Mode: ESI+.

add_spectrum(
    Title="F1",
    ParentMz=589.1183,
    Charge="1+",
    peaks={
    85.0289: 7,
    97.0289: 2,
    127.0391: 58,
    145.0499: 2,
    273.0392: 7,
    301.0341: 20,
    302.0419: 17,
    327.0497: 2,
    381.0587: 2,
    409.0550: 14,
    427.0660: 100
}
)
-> Best ion formula, uncertain: C27H25O15+. Class: Flavonoids. tR 5.0 min.
Peak assignments: 427.0660 C21H15O10+ | 409.0550 C21H13O9+ | 302.0419 C15H10O7+• | 301.0341 C15H9O7+ | 273.0392 C14H9O6+ | 127.0391 C6H7O3+ | 85.0289 C4H5O2+

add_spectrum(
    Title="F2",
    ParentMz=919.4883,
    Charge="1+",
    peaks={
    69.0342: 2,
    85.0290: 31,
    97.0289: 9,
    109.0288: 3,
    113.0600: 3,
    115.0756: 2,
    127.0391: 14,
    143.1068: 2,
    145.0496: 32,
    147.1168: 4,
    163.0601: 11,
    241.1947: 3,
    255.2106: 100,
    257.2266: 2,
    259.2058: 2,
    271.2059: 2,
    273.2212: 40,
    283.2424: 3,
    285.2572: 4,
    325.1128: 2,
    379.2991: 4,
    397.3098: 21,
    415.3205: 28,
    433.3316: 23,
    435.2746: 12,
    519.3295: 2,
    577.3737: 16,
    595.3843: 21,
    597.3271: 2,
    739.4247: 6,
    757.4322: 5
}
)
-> Likely formula C45H74O19 ([M+H]+, ion C45H75O19+). Class: Steroids and steroid derivatives. tR 5.1 min.
Peak assignments: 739.4247 C39H63O13+ | 595.3843 C33H55O9+ | 577.3737 C33H53O8+ | 435.2746 C25H39O6+ | 433.3316 C27H45O4+ | 415.3205 C27H43O3+ | 397.3098 C27H41O2+ | 273.2212 C19H29O+ | 255.2106 C19H27+ | 163.0601 C6H11O5+ | 147.1168 C11H15+ | 145.0496 C6H9O4+ | 127.0391 C6H7O3+ | 97.0289 C5H5O2+ | 85.0290 C4H5O2+

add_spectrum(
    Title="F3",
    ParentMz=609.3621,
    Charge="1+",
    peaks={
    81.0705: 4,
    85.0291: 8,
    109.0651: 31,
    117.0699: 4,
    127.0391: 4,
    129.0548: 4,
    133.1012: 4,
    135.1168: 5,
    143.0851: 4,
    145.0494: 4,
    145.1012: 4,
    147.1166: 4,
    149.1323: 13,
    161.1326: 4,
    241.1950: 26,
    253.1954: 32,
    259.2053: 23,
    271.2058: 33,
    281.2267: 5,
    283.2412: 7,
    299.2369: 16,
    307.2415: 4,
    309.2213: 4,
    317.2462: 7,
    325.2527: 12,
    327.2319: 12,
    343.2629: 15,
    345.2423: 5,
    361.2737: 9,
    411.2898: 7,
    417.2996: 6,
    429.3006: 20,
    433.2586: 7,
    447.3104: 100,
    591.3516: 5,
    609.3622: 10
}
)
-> Likely formula C33H52O10 ([M+H]+, ion C33H53O10+). tR 5.1 min.
Peak assignments: 609.3622 C33H53O10+ precursor | 591.3516 C33H51O9+ (H2O lost) | 447.3104 C27H43O5+ | 433.2586 C25H37O6+ | 429.3006 C27H41O4+ | 417.2996 C26H41O4+ | 411.2898 C27H39O3+ | 361.2737 C23H37O3+ | 345.2423 C22H33O3+ | 343.2629 C23H35O2+ | 327.2319 C22H31O2+ | 325.2527 C23H33O+ | 317.2462 C21H33O2+ | 309.2213 C22H29O+ | 299.2369 C21H31O+ | 283.2412 C21H31+ | 281.2267 C21H29+ | 271.2058 C19H27O+ | 259.2053 C18H27O+ | 253.1954 C19H25+ | 241.1950 C18H25+ | 149.1323 C11H17+ | 145.1012 C11H13+ | 135.1168 C10H15+ | 133.1012 C10H13+ | 129.0548 C6H9O3+ | 127.0391 C6H7O3+ | 109.0651 C7H9O+ | 85.0291 C4H5O2+

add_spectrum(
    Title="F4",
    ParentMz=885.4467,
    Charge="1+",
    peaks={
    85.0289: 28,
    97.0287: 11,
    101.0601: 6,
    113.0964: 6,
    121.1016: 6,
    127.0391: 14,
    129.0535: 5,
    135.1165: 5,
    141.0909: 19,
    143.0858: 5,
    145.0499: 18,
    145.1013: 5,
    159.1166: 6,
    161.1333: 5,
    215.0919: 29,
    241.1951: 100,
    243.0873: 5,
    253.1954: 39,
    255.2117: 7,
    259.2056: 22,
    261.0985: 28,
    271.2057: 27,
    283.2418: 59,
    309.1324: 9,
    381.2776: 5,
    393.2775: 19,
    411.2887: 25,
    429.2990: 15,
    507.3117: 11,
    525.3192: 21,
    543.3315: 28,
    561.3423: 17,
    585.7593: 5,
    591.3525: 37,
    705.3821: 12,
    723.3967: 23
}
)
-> Best ion formula, uncertain: C44H69O18+. Class: Steroids and steroid derivatives. tR 5.2 min.
Peak assignments: 723.3967 C38H59O13+ | 705.3821 C38H57O12+ | 591.3525 C33H51O9+ | 561.3423 C32H49O8+ | 543.3315 C32H47O7+ | 525.3192 C32H45O6+ | 507.3117 C32H43O5+ | 429.2990 C27H41O4+ | 411.2887 C27H39O3+ | 393.2775 C27H37O2+ | 381.2776 C26H37O2+ | 309.1324 C16H21O6+ | 283.2418 C21H31+ | 271.2057 C19H27O+ | 259.2056 C18H27O+ | 255.2117 C19H27+ | 253.1954 C19H25+ | 243.0873 C11H15O6+ | 241.1951 C18H25+ | 215.0919 C10H15O5+ | 161.1333 C12H17+ | 159.1166 C12H15+ | 145.1013 C11H13+ | 145.0499 C6H9O4+ | 143.0858 C11H11+ | 141.0909 C8H13O2+ | 135.1165 C10H15+ | 127.0391 C6H7O3+ | 121.1016 C9H13+ | 113.0964 C7H13O+ | 101.0601 C5H9O2+ | 97.0287 C5H5O2+ | 85.0289 C4H5O2+

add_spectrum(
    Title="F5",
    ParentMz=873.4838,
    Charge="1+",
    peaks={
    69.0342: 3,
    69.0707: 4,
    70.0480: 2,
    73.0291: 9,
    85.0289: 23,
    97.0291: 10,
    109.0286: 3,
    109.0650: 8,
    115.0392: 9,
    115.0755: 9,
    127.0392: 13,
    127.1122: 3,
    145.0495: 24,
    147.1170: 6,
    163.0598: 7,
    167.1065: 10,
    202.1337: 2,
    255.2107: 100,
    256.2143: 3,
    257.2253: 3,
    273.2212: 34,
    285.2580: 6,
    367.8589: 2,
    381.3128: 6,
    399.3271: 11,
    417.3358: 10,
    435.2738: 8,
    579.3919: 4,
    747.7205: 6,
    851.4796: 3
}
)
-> [M+H]+ of C44H72O17; a weak lead is CC1CCC2(OC1)OC1CC3C4CCC5CC(OC6OC(COC7OCC(O)C(O)C7O)C(OC7OC(CO)C(O)C(O)C7O)C(O)C6O)CCC5(C)C4CCC3(C)C1C2C or something close to it. Class: Steroids and steroid derivatives. tR 5.2 min.
Peak assignments: 435.2738 C25H39O6+ | 417.3358 C27H45O3+ | 399.3271 C27H43O2+ | 285.2580 C21H33+ | 273.2212 C19H29O+ | 255.2107 C19H27+ | 167.1065 C10H15O2+ | 163.0598 C6H11O5+ | 147.1170 C11H15+ | 145.0495 C6H9O4+ | 127.0392 C6H7O3+ | 115.0755 C6H11O2+ | 115.0392 C5H7O3+ | 109.0650 C7H9O+ | 97.0291 C5H5O2+ | 85.0289 C4H5O2+ | 73.0291 C3H5O2+

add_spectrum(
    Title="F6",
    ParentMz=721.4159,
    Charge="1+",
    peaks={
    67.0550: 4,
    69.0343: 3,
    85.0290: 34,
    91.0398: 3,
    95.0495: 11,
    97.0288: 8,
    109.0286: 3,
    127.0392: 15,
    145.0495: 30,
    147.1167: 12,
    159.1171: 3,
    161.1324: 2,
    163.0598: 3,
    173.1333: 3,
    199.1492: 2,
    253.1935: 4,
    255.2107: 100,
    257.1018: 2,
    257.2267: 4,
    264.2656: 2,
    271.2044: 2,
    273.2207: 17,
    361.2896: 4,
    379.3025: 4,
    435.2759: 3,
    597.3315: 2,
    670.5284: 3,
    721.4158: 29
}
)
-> Likely formula C39H64O14 ([M+H-2H2O]+, ion C39H61O12+). Class: Steroids and steroid derivatives. tR 5.3 min.
Peak assignments: 721.4158 C39H61O12+ precursor | 273.2207 C19H29O+ | 255.2107 C19H27+ | 147.1167 C11H15+ | 145.0495 C6H9O4+ | 127.0392 C6H7O3+ | 97.0288 C5H5O2+ | 95.0495 C6H7O+ | 85.0290 C4H5O2+ | 67.0550 C5H7+

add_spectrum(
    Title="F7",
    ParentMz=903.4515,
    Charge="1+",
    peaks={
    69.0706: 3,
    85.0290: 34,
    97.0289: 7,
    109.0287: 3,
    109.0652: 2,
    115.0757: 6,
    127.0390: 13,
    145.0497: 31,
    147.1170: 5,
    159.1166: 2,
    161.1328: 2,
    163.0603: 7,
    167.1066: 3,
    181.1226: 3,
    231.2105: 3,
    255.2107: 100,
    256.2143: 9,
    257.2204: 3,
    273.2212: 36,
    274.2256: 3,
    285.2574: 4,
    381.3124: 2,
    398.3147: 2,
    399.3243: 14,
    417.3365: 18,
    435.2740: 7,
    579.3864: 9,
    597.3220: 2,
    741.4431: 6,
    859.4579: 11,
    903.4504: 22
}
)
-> Small ions: 147.1170 C11H15+, 127.0390 C6H7O3+, 115.0757 C6H11O2+, 97.0289 C5H5O2+, 85.0290 C4H5O2+. tR 5.3 min.

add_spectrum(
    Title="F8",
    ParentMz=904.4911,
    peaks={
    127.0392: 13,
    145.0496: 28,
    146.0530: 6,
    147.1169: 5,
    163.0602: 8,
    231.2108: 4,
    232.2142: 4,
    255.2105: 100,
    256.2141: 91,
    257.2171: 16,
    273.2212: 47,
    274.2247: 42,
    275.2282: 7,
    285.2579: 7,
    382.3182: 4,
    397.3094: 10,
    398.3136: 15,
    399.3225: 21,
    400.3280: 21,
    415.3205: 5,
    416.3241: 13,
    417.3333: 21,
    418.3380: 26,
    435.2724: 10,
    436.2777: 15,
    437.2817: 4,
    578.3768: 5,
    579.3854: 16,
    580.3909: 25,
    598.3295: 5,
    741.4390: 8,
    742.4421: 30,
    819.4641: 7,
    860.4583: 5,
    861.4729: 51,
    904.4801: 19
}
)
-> The ion is C44H74NO18+. A better scan would help confirm this. tR 5.4 min.

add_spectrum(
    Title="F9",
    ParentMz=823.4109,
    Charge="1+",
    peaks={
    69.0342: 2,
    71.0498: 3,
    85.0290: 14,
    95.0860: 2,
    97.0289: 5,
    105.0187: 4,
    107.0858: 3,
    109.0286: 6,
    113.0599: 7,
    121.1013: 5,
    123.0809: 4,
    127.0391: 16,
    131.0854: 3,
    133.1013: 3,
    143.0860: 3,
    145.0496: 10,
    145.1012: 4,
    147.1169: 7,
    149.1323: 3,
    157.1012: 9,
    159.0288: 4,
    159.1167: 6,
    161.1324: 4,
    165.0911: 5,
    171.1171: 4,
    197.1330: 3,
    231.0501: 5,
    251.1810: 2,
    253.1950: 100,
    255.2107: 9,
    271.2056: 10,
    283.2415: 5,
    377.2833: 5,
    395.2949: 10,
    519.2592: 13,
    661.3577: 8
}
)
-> Likely formula C42H62O16 ([M+H]+, ion C42H63O16+). tR 5.4 min.
Peak assignments: 661.3577 C36H53O11+ | 519.2592 C28H39O9+ | 395.2949 C27H39O2+ | 377.2833 C27H37O+ | 283.2415 C21H31+ | 271.2056 C19H27O+ | 255.2107 C19H27+ | 253.1950 C19H25+ | 231.0501 C9H11O7+ | 165.0911 C10H13O2+ | 159.1167 C12H15+ | 159.0288 C6H7O5+ | 157.1012 C12H13+ | 147.1169 C11H15+ | 145.1012 C11H13+ | 145.0496 C6H9O4+ | 127.0391 C6H7O3+ | 121.1013 C9H13+ | 113.0599 C6H9O2+ | 109.0286 C6H5O2+ | 105.0187 C3H5O4+ | 97.0289 C5H5O2+ | 85.0290 C4H5O2+

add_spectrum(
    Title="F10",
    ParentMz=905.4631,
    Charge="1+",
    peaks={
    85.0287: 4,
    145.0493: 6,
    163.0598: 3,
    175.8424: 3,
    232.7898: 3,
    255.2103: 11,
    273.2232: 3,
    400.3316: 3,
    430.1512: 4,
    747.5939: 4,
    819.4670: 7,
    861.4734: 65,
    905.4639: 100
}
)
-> Best ion formula, uncertain: C44H71O19+. What was isolated is the M+2 isotope of that ion. tR 5.4 min.

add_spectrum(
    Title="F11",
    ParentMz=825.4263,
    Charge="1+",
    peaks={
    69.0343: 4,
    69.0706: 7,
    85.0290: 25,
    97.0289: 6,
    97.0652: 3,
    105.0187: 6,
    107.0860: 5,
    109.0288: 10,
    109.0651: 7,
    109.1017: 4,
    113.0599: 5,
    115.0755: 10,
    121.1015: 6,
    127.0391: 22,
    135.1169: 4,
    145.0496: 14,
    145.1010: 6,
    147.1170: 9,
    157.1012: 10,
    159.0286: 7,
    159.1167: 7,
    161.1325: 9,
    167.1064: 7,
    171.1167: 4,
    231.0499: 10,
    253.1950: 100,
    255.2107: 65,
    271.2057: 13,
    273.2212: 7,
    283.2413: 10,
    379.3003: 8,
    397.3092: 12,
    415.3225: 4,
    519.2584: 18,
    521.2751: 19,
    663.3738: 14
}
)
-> Best ion formula, uncertain: C40H66NaO16+. This ion alone may not settle the call. tR 5.4 min.
Peak assignments: 521.2751 C28H41O9+ | 379.3003 C27H39O+ | 283.2413 C21H31+ | 273.2212 C19H29O+ | 271.2057 C19H27O+ | 255.2107 C19H27+ | 253.1950 C19H25+ | 231.0499 C9H11O7+ | 171.1167 C13H15+ | 167.1064 C10H15O2+ | 161.1325 C12H17+ | 159.1167 C12H15+ | 159.0286 C6H7O5+ | 157.1012 C12H13+ | 147.1170 C11H15+ | 145.1010 C11H13+ | 145.0496 C6H9O4+ | 127.0391 C6H7O3+ | 121.1015 C9H13+ | 115.0755 C6H11O2+ | 113.0599 C6H9O2+ | 109.0651 C7H9O+ | 109.0288 C6H5O2+ | 107.0860 C8H11+ | 105.0187 C3H5O4+ | 97.0289 C5H5O2+ | 85.0290 C4H5O2+ | 69.0706 C5H9+

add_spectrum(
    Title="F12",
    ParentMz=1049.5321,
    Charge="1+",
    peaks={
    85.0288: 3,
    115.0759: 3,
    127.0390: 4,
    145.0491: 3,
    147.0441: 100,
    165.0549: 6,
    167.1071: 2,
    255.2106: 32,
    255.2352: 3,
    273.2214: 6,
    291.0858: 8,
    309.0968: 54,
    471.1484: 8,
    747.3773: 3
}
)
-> Best ion formula, uncertain: C54H81O20+. tR 5.4 min.
Peak assignments: 471.1484 C21H27O12+ | 309.0968 C15H17O7+ | 291.0858 C15H15O6+ | 273.2214 C19H29O+ | 255.2106 C19H27+ | 165.0549 C9H9O3+ | 147.0441 C9H7O2+

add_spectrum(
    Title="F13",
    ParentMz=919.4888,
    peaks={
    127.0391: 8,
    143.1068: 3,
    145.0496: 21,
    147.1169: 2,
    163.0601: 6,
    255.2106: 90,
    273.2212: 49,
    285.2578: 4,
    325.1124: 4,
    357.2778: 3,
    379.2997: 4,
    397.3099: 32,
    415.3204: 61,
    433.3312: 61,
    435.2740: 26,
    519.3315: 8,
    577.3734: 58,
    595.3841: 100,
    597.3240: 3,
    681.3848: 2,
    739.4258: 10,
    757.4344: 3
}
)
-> Likely formula C45H74O19 ([M+H]+, ion C45H75O19+). Class: Steroids and steroid derivatives. tR 5.5 min.
Peak assignments: 739.4258 C39H63O13+ | 595.3841 C33H55O9+ | 577.3734 C33H53O8+ | 519.3315 C30H47O7+ | 435.2740 C25H39O6+ | 433.3312 C27H45O4+ | 415.3204 C27H43O3+ | 397.3099 C27H41O2+ | 325.1124 C12H21O10+ | 285.2578 C21H33+ | 273.2212 C19H29O+ | 255.2106 C19H27+ | 163.0601 C6H11O5+ | 145.0496 C6H9O4+ | 127.0391 C6H7O3+

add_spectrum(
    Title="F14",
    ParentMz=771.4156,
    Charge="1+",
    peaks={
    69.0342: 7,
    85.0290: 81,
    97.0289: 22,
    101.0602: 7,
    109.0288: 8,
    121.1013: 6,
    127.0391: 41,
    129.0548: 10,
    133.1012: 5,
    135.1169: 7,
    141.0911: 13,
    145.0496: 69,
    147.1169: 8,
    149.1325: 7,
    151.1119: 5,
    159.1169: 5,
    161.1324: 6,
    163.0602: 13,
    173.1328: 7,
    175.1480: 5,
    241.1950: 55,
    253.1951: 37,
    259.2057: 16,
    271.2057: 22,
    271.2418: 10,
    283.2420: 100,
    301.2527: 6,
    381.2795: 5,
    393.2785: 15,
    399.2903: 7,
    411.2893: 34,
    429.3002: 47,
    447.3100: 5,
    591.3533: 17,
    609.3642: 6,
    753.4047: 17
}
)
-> Likely formula C39H62O15 ([M+H]+, ion C39H63O15+). Class: Steroids and steroid derivatives. tR 5.5 min.
Peak assignments: 753.4047 C39H61O14+ (H2O lost) | 609.3642 C33H53O10+ | 591.3533 C33H51O9+ | 447.3100 C27H43O5+ | 429.3002 C27H41O4+ | 411.2893 C27H39O3+ | 399.2903 C26H39O3+ | 393.2785 C27H37O2+ | 381.2795 C26H37O2+ | 301.2527 C21H33O+ | 283.2420 C21H31+ | 271.2418 C20H31+ | 271.2057 C19H27O+ | 259.2057 C18H27O+ | 253.1951 C19H25+ | 241.1950 C18H25+ | 175.1480 C13H19+ | 173.1328 C13H17+ | 163.0602 C6H11O5+ | 161.1324 C12H17+ | 159.1169 C12H15+ | 151.1119 C10H15O+ | 149.1325 C11H17+ | 147.1169 C11H15+ | 145.0496 C6H9O4+ | 141.0911 C8H13O2+ | 135.1169 C10H15+ | 133.1012 C10H13+ | 129.0548 C6H9O3+ | 127.0391 C6H7O3+ | 121.1013 C9H13+ | 109.0288 C6H5O2+ | 101.0602 C5H9O2+ | 97.0289 C5H5O2+ | 85.0290 C4H5O2+ | 69.0342 C4H5O+

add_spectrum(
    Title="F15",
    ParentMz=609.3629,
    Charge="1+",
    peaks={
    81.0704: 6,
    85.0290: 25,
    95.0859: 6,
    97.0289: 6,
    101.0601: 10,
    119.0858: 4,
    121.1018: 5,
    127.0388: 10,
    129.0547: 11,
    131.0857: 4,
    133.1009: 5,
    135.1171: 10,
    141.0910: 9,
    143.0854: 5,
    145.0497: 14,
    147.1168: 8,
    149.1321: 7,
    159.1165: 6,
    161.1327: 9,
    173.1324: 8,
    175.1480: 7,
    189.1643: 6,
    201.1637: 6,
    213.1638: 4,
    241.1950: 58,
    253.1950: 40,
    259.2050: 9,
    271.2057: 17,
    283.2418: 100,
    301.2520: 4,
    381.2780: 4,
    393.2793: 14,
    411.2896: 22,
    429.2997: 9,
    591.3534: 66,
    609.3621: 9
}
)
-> Likely formula C33H52O10 ([M+H]+, ion C33H53O10+). tR 5.5 min.
Peak assignments: 609.3621 C33H53O10+ precursor | 591.3534 C33H51O9+ (H2O lost) | 429.2997 C27H41O4+ | 411.2896 C27H39O3+ | 381.2780 C26H37O2+ | 301.2520 C21H33O+ | 283.2418 C21H31+ | 271.2057 C19H27O+ | 259.2050 C18H27O+ | 253.1950 C19H25+ | 241.1950 C18H25+ | 213.1638 C16H21+ | 201.1637 C15H21+ | 189.1643 C14H21+ | 175.1480 C13H19+ | 173.1324 C13H17+ | 161.1327 C12H17+ | 159.1165 C12H15+ | 149.1321 C11H17+ | 147.1168 C11H15+ | 145.0497 C6H9O4+ | 143.0854 C11H11+ | 141.0910 C8H13O2+ | 135.1171 C10H15+ | 133.1009 C10H13+ | 129.0547 C6H9O3+ | 127.0388 C6H7O3+ | 121.1018 C9H13+ | 119.0858 C9H11+ | 101.0601 C5H9O2+ | 97.0289 C5H5O2+ | 95.0859 C7H11+ | 85.0290 C4H5O2+ | 81.0704 C6H9+

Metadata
Species: Gaultheria procumbens
MS platform: Orbitrap Fusion
Study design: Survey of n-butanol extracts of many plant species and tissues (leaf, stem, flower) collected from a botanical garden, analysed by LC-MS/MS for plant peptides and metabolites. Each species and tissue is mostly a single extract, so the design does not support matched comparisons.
Setting: botanical garden, adult live plants
Material: stem
Title: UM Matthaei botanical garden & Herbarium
